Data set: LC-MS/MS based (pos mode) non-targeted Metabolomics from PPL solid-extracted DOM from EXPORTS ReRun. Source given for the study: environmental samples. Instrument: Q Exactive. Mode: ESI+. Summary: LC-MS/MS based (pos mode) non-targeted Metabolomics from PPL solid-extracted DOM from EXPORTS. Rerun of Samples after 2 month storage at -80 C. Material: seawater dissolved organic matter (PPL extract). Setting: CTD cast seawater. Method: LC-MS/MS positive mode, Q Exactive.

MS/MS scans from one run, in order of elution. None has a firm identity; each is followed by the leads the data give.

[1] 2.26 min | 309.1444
74.097 14 C4H12N+
119.086 9 C9H11+
124.076 13 C7H10NO+
131.085 11 C10H11+
147.080 12 C10H11O+
159.080 13 C11H11O+
161.096 13 C11H13O+
173.096 13 C12H13O+
175.075 16
201.090 11
203.070 11
217.086 16 C13H13O3+ loss of C2H8N2O2
245.081 12 C14H13O4+ loss of CH8N2O
246.112 12
263.099 13
263.137 14
264.122 10
277.117 9
291.095 25
291.133 47
292.118 11
309.144 100 precursor
ID: Ion formula C15H21N2O5+; adduct and structure open. This scan alone may not settle the call.

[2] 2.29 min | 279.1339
105.070 7 C8H9+
119.086 7 C9H11+
121.065 6 C8H9O+
124.076 8 C7H10NO+
131.086 7 C10H11+
133.101 8 C10H13+
145.101 8 C11H13+
147.080 8 C10H11O+
159.080 9 C11H11O+
163.087 100 C9H11N2O+
173.059 6 C11H9O2+
173.096 6
187.074 7
215.107 7
233.080 6
233.128 6 C13H17N2O2+ loss of CH2O2
247.143 7
261.083 8
261.123 21
261.160 7
262.107 7
279.134 89 precursor
ID: Best ion formula, uncertain: C14H19N2O4+.

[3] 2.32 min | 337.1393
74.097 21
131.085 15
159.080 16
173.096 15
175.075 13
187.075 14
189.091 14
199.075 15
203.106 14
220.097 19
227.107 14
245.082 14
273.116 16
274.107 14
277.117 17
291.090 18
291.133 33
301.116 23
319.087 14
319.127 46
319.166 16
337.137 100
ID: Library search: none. No formula scored well. Low-mass fragments fit 173.096 C12H13O+, 131.085 C10H11+, 74.097 C4H12N+.

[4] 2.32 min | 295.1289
74.097 21 C4H12N+
105.070 18 C8H9+
119.085 15 C9H11+
131.086 16 C10H11+
133.101 13 C10H13+
135.080 13 C9H11O+
147.080 21 C10H11O+
161.096 24 C11H13O+
163.075 12 C10H11O2+
175.075 20 C11H11O2+
177.091 15 C11H13O2+
189.091 18 C12H13O2+
203.070 15
218.151 38
231.102 17
235.107 16
249.122 22
263.103 15 C13H15N2O4+ loss of CH4O
263.139 12
277.117 37
277.154 22
295.129 100 precursor
ID: Ion formula C14H19N2O5+; adduct and structure open. This scan alone may not settle the call.

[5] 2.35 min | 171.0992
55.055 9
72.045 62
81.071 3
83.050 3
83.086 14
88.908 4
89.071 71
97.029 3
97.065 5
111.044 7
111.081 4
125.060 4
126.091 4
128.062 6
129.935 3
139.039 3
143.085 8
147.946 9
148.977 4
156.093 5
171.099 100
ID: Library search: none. No formula scored well. Low-mass fragments fit 125.060 C7H9O2+, 111.044 C6H7O2+, 97.065 C6H9O+.

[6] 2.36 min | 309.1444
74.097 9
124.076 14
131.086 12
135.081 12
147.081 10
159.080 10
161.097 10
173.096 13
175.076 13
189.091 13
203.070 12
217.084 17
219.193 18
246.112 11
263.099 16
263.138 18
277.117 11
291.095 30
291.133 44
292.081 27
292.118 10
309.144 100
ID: Best ion formula, uncertain: C15H21N2O5+. This scan alone may not settle the call.

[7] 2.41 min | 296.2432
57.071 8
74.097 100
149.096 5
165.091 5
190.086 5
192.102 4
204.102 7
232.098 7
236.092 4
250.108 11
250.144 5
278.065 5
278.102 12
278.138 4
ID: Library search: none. No formula scored well. Low-mass fragments fit 74.097 C4H12N+, 57.071 C4H9+.

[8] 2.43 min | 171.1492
55.055 13 C4H7+
72.045 84 C3H6NO+ loss of C6H13N
83.049 7 C5H7O+ loss of C4H12N2
83.086 23 C6H11+ loss of C3H8N2O
88.908 4
89.071 100 C3H9N2O+ loss of C6H10
109.065 5
111.045 11
125.060 6
126.092 5 C7H12NO+ loss of C2H7N
143.085 7
147.945 9
148.977 4
153.054 4
156.093 7
171.149 82 precursor
ID: Tentatively 3-Cyclohexyl-1,1-dimethylurea, CN(C)C(=O)NC1CCCCC1 (C9H18N2O, [M+H]+).
Chance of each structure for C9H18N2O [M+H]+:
- 0.51 3-Cyclohexyl-1,1-dimethylurea, CN(C)C(=O)NC1CCCCC1
- 0.49 none of these

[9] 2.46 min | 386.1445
57.071 11 C4H9+
74.097 100
219.165 7
219.190 6
259.097 7 C15H15O4+
305.101 7
333.096 6
351.106 5
368.134 6 C17H22NO8+ loss of H2O
ID: Best ion formula, uncertain: C17H24NO9+. This scan alone may not settle the call.

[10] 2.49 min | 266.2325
57.071 11 C4H9+
60.045 6
74.097 100
107.086 4 C8H11+
178.086 4
192.102 8
206.081 4
220.097 9
234.112 28
248.091 8
248.127 10
ID: Best ion formula, uncertain: C13H32NO4+. This spectrum alone may not be enough to confirm it.

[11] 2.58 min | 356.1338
57.071 10 C4H9+
74.097 100 C4H12N+
95.050 5 C6H7O+
124.076 5 C7H10NO+
138.091 5 C8H12NO+
161.095 6
175.075 6 C11H11O2+
177.091 7 C11H13O2+
204.101 5
219.192 16
246.114 6 C14H16NO3+
260.092 6 C14H14NO4+ loss of C2H8O4
274.110 5
278.103 6 C14H16NO5+ loss of C2H6O3
292.082 5 C14H14NO6+ loss of C2H8O2
292.118 9
296.114 6 C14H18NO6+ loss of C2H4O2
320.114 7 C16H18NO6+ loss of 2 H2O
321.098 9 C16H17O7+ loss of H2O + NH3
338.125 11 C16H20NO7+ loss of H2O
339.107 6
356.137 7 precursor
ID: Likely formula C16H21NO8 ([M+H]+, ion C16H22NO8+). This scan alone may not settle the call.

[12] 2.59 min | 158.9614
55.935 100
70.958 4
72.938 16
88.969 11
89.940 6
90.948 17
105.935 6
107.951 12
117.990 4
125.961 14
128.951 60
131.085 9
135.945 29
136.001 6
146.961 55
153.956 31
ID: Reads as inorganic or metal-containing ion.

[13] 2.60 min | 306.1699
74.097 7 C4H12N+
85.065 3 C5H9O+
96.081 12 C6H10N+
105.071 3 C8H9+
152.071 9 C8H10NO2+
162.128 4 C11H16N+
188.142 4
214.087 3
218.119 4 C13H16NO2+ loss of C4H8O2
228.139 8 C15H18NO+ loss of C2H6O3
256.133 8 C16H18NO2+ loss of CH6O2
260.091 4
260.165 7 C16H22NO2+ loss of CH2O2
260.201 16
262.180 7 C16H24NO2+ loss of CO2
274.110 4
274.144 13 C16H20NO3+ loss of CH4O
288.088 5
288.127 5
288.160 15 C17H22NO3+ loss of H2O
288.197 7
306.170 100 precursor
ID: Ion formula C17H24NO4+; adduct and structure open.

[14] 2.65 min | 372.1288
57.071 9 C4H9+
74.097 100
173.096 5 C12H13O+
245.081 5 C14H13O4+
291.086 6
308.112 8
309.096 6
337.087 5
337.129 5
354.120 6 C16H20NO8+ loss of H2O
ID: Best ion formula, uncertain: C16H22NO9+.

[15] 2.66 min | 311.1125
74.097 87
105.070 59 C8H9+
107.086 62 C8H11+
119.086 81 C9H11+
136.076 81
145.101 68 C11H13+
159.080 94 C11H11O+
161.096 70 C11H13O+
163.074 61
173.096 69 C12H13O+
177.054 72 C10H9O3+
177.091 78 C11H13O2+
187.075 65 C12H11O2+
191.070 71 C11H11O3+
201.091 85 C13H13O2+
205.086 100 C12H13O3+
206.118 62
219.102 99 C13H15O3+ loss of C2H4O4
247.099 84
265.115 95
293.110 100
293.148 81
ID: Likely formula C15H18O7 ([M+H]+, ion C15H19O7+).

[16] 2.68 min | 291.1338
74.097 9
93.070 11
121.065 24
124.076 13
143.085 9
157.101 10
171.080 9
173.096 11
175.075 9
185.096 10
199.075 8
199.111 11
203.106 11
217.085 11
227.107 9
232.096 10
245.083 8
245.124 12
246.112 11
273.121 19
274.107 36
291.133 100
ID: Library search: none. No formula scored well. Neutral losses: CH3NO to 246.112. Low-mass fragments fit 124.076 C7H10NO+, 121.065 C8H9O+, 93.070 C7H9+, 74.097 C4H12N+.

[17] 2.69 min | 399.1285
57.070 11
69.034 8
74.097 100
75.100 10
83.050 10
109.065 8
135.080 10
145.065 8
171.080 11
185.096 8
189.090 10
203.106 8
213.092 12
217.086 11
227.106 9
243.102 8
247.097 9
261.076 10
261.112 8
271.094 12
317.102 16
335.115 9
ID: Best ion formula, uncertain: C18H23O10+. This scan alone may not settle the call. Much of the strong signal is not assigned to this ion.

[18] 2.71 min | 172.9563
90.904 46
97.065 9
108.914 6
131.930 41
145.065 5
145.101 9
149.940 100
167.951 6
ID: Reads as inorganic or metal-containing ion.

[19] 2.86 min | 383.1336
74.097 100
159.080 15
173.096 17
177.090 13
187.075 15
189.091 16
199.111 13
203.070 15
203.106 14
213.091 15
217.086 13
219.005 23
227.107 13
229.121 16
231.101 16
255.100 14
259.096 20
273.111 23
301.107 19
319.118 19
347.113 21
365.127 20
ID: Ion formula C18H23O9+; adduct and structure open. This scan alone may not settle the call.

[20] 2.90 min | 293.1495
119.086 9 C9H11+
145.101 10 C11H13+
147.080 8 C10H11O+
154.050 15 C7H8NO3+
157.101 8 C12H13+
159.081 10 C11H11O+
159.117 8 C12H15+
173.096 14 C12H13O+
187.075 9 C12H11O2+
187.112 7 C13H15O+
201.090 14
203.107 10 C13H15O2+ loss of C2H6N2O2
206.117 8
218.795 12
220.097 9 C12H14NO3+ loss of C3H7NO
229.087 9 C14H13O3+ loss of CH8N2O
247.094 13
247.143 8
248.128 24 C14H18NO3+ loss of CH3NO
275.099 12
275.138 15
293.149 100 precursor
ID: Ion formula C15H21N2O4+; adduct and structure open. This scan alone may not settle the call.
Chance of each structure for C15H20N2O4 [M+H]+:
- 0.15 Bripiodionen, CC(C)C1OC(=C2C(=O)C(CC(N)=O)N=C2O)C=CC1C
- 0.11 Epiderstatin, CC1CC(C)C(O)=NC1=CC(=O)CC1CC(=O)N=C(O)C1
- 0.03 CC1CC(C)C(O)=C(C(=N)CC2CC(=O)NC(=O)C2)C1=O
- 0.71 none of these

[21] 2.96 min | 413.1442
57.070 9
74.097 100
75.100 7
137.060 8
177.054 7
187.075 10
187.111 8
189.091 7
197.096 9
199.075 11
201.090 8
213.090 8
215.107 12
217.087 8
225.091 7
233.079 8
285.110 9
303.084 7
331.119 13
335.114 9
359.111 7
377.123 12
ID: Best ion formula, uncertain: C19H25O10+. This scan alone may not settle the call. Much of the strong signal is not assigned to this ion.

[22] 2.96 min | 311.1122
59.050 53 C3H7O+
74.097 15
89.060 34 C4H9O2+
105.070 13 C8H9+
117.055 100 C5H9O3+
119.085 14 C9H11+
159.081 19 C11H11O+
161.096 15 C11H13O+
163.075 14 C10H11O2+
173.096 18 C12H13O+
177.091 16 C11H13O2+
187.076 17 C12H11O2+
201.091 18 C13H13O2+
202.123 23
205.084 21
217.798 27
219.100 21
247.096 25
247.142 15
248.128 13
265.109 15
293.109 15
ID: Likely formula C15H18O7 ([M+H]+, ion C15H19O7+).
